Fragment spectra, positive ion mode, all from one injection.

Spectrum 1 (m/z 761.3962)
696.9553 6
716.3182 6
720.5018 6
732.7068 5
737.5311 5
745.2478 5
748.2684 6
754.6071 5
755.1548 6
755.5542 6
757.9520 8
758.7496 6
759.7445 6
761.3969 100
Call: Ion formula probably C32H66KO17+. This ion alone may not settle the call. It comes off at 10.1 min.

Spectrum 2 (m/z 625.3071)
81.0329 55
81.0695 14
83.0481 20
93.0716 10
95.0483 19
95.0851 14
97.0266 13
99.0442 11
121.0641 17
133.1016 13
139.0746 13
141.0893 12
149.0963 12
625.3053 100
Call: Unassigned. It comes off at 10.3 min.

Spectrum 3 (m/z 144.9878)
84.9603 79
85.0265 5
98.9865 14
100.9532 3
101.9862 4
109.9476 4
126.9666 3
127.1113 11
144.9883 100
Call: Likely inorganic or metal-containing ion. It comes off at 10.1 min.

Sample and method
Organism or sample type: Mus musculus
Acquired on: 6545 Q-TOF LC/MS
Material: bronchoalveolar lavage fluid
Treatment: LPS, no vesicle treatment
Latitude and longitude as deposited: 40.00 N, 83.02 W
Extract: chloroform-methanol-water (1:3:1)
Health: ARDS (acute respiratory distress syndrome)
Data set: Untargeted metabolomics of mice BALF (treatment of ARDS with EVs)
